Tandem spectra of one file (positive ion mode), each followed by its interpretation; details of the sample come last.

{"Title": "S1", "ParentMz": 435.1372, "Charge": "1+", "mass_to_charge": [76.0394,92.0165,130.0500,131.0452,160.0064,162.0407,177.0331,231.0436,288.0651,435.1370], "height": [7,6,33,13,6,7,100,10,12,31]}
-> Tentative formulas, best first: C16H27N4O6S2+ (100% of fragment height). Small ions: 162.0407 C6H4N5O+, 130.0500 C5H8NO3+, 76.0394 C2H6NO2+. Retention 9.6 min. Energy setting: 30.

{"Title": "S2", "ParentMz": 304.1509, "mass_to_charge": [60.0811,84.0809,114.0552,130.0864,142.0977,185.0923,189.1599,245.1133,286.1404,304.1539], "height": [44,100,22,70,36,85,70,33,50,33], "annotation": ["C3H10N+","C5H10N+","C5H8NO2+","C6H12NO2+","C6H12N3O+","C8H13N2O3+","C9H21N2O2+","C10H17N2O5+ loss of C2H5NO","C12H20N3O5+ loss of H2O","C12H22N3O6+ precursor"]}
-> [M+H]+ of C12H21N3O6; best candidate, uncertain: Nicotianamine, NC(CCNC(CCN1CCC1C(=O)O)C(=O)O)C(=O)O. The spectrum may be mixed. Retention 9.6 min. Energy setting: 30.
Possible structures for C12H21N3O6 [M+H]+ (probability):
  Nicotianamine, NC(CCNC(CCN1CCC1C(=O)O)C(=O)O)C(=O)O (0.60)
  something else (0.40)

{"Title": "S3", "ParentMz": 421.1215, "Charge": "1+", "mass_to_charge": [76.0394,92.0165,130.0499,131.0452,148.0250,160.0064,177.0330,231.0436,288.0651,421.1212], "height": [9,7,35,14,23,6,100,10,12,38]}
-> Tentative formulas, best first: C15H25N4O6S2+ (100% of fragment height). If right, neutral C15H24N4O6S2, [M+H]+. Under C15H25N4O6S2+: fragment formulas: 288.0651 C10H14N3O5S+, 231.0436 C8H11N2O4S+, 160.0064 C5H6NO3S+, 131.0452 C4H7N2O3+, 130.0499 C5H8NO3+, 92.0165 C2H6NOS+, 76.0394 C2H6NO2+. Retention 9.7 min. Energy setting: 30.

{"Title": "S4", "ParentMz": 116.0708, "Charge": "1+", "mass_to_charge": [70.0653,116.0708], "height": [100,26], "annotation": ["C4H8N+ pyrrolinium (proline/pyrrolidine immonium)","C5H10NO2+ precursor"]}
-> Likely Proline, O=C(O)C1CCCN1 (C5H9NO2, [M+H]+). This scan alone may not settle the call. Retention 9.7 min. Energy setting: 30.
Possible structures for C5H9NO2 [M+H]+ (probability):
  Proline, O=C(O)C1CCCN1 (0.86)
  something else (0.14)

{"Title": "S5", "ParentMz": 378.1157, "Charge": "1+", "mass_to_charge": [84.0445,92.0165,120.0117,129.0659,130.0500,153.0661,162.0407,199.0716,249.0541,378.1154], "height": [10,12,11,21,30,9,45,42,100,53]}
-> Tentative formulas, best first: C14H24N3O5S2+ (94% of fragment height). If right, neutral C14H23N3O5S2, [M+H]+. Under C14H24N3O5S2+: fragment formulas: 249.0541 C8H13N2O5S+, 199.0716 C8H11N2O4+, 153.0661 C7H9N2O2+, 130.0500 C5H8NO3+, 129.0659 C5H9N2O2+, 120.0117 C3H6NO2S+, 92.0165 C2H6NOS+, 84.0445 C4H6NO+. Retention 9.6 min. Energy setting: 30.

{"Title": "S6", "ParentMz": 116.0707, "Charge": "1+", "mass_to_charge": [70.0653,116.0707], "height": [100,23], "annotation": ["C4H8N+ loss of CH2O2","C5H10NO2+ precursor"]}
-> Ion formula C5H10NO2+; adduct and structure open. Possibly formed in the source. Retention 9.6 min. Energy setting: 30.

{"Title": "S7", "ParentMz": 204.1346, "Charge": "1+", "mass_to_charge": [84.0809,130.0863,141.1024,147.1129,204.1350], "height": [42,7,100,3,29], "annotation": ["C5H10N+","C6H12NO2+ loss of C2H6N2O","C7H13N2O+ loss of CH5NO2","","C8H18N3O3+ precursor"]}
-> [M+H]+ of C8H17N3O3; best candidate, uncertain: N(6)-glycyl-lysine, NCC(=O)NCCCCC(N)C(=O)O. Retention 9.6 min. Energy setting: 30.
Possible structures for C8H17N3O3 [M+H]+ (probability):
  N(6)-glycyl-lysine, NCC(=O)NCCCCC(N)C(=O)O (0.51)
  something else (0.49)

{"Title": "S8", "ParentMz": 262.1035, "mass_to_charge": [84.0445,87.0554,88.0394,98.9844,130.0500,133.0609,147.0764,185.0558,245.0774,262.1041], "height": [32,21,27,25,100,86,53,23,25,42], "annotation": ["C4H6NO+","C3H7N2O+","C3H6NO2+","","C5H8NO3+","C4H9N2O3+","C5H11N2O3+","C7H9N2O4+ loss of C2H7NO2","C9H13N2O6+ loss of NH3","C9H16N3O6+ precursor"]}
-> Tentatively NC(=O)CCC(NC(=O)CC(N)C(=O)O)C(=O)O or a related isomer (C9H15N3O6, [M+H]+). Retention 9.6 min. Energy setting: 30.
Possible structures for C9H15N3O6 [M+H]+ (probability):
  NC(=O)CCC(NC(=O)CC(N)C(=O)O)C(=O)O (0.27)
  aspartylglutamine, NC(=O)CCC(NC(=O)C(N)CC(=O)O)C(=O)O (0.12)
  gamma-Glutamylasparagine, NC(=O)CC(NC(=O)CCC(N)C(=O)O)C(=O)O (0.06)
  something else (0.55)

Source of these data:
Sample origin: Arabidopsis thaliana
Mass spectrometer: Thermo Q Exactive HF hybrid Orbitrap
Method: HILIC amide, positive mode
Material: plant tissue
Dataset: Arabidopsis Nit1 knockout metabolomics
Accession: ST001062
